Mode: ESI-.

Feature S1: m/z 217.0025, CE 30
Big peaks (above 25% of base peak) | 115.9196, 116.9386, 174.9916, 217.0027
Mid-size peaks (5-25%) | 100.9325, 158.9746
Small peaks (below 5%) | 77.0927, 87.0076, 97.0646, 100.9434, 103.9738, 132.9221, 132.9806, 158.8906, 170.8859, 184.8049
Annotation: Likely inorganic or metal-containing ion. Elutes at 12.1 min.

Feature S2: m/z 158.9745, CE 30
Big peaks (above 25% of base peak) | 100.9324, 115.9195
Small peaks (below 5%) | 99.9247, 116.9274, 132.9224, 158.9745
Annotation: Likely inorganic or metal-containing ion. Elutes at 12.1 min.

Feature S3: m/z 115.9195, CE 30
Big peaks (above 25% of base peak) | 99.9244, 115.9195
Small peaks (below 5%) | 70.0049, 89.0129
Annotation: Likely inorganic or metal-containing ion. This scan alone may not settle the call. Elutes at 12.1 min.

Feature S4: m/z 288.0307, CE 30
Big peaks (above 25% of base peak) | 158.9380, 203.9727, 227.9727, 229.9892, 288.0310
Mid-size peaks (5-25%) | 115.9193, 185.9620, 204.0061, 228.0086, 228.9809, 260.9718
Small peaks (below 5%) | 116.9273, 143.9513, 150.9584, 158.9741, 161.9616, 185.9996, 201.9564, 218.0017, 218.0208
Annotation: Likely inorganic or metal-containing ion. Elutes at 12.1 min.

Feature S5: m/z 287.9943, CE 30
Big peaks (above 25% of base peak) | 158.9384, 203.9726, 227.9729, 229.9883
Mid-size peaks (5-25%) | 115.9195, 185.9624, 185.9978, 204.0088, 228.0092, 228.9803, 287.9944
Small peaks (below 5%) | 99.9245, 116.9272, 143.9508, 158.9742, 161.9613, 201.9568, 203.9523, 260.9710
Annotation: Likely inorganic or metal-containing ion. The spectrum may be mixed. Elutes at 12.1 min.

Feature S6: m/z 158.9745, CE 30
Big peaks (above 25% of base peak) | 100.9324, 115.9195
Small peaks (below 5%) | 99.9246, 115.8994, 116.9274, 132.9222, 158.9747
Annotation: Likely inorganic or metal-containing ion. Elutes at 12.2 min.

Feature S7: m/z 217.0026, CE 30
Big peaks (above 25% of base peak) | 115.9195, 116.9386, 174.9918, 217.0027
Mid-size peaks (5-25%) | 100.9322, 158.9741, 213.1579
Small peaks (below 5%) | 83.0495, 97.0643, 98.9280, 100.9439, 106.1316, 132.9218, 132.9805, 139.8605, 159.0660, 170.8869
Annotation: Likely inorganic or metal-containing ion. Elutes at 12.2 min.

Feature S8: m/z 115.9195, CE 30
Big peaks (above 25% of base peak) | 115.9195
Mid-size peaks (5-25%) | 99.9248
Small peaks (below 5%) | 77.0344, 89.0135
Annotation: Likely inorganic or metal-containing ion. This scan alone may not settle the call. Elutes at 12.2 min.

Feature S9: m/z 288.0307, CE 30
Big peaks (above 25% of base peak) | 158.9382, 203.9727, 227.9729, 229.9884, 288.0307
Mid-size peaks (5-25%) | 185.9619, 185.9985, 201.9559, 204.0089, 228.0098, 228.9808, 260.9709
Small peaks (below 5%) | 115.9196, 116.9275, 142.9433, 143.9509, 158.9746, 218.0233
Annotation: Likely inorganic or metal-containing ion. Elutes at 12.2 min.

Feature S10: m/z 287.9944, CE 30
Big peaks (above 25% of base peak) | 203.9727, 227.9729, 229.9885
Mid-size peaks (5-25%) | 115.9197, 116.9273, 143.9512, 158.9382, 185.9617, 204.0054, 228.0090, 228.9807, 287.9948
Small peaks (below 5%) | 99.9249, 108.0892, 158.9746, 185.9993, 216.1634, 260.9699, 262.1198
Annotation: Likely inorganic or metal-containing ion. The spectrum may be mixed. Elutes at 12.2 min.

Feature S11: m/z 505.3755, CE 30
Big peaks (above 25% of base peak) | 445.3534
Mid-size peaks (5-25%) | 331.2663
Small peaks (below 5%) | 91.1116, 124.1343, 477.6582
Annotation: Best ion formula, uncertain: C27H53O8-. Elutes at 12.2 min.
Assigned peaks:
445.3534 C25H49O6-

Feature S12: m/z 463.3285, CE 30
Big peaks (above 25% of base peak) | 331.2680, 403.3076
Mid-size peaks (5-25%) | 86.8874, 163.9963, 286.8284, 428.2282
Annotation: Best ion formula, uncertain: C24H47O8-. Elutes at 12.2 min.

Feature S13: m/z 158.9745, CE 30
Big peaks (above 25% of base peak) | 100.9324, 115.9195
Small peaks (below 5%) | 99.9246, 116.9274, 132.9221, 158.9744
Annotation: Likely inorganic or metal-containing ion. Elutes at 12.2 min.

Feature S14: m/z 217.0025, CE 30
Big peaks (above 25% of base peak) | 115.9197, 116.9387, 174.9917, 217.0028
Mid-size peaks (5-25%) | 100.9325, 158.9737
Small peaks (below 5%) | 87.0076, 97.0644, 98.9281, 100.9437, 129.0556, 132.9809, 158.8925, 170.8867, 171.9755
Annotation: Likely inorganic or metal-containing ion. Elutes at 12.2 min.

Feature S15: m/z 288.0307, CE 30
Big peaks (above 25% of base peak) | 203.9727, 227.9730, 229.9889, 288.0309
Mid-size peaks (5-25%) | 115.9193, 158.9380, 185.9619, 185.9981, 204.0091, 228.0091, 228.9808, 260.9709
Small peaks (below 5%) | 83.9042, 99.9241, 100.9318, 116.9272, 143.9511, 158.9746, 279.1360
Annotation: Likely inorganic or metal-containing ion. Elutes at 12.2 min.

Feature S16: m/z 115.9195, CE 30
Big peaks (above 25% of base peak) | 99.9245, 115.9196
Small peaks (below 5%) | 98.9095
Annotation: Likely inorganic or metal-containing ion. This scan alone may not settle the call. Elutes at 12.2 min.

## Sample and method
Organism or sample type: Homo sapiens
Acquired on: Thermo Q Exactive HF hybrid Orbitrap
Method: reversed phase C18, negative mode
Time: 12 days
Mass range: lowmz
Genotype: wild type
Material: iPSC-derived cardiomyocytes
Treatment: fatty acid supplementation
Project: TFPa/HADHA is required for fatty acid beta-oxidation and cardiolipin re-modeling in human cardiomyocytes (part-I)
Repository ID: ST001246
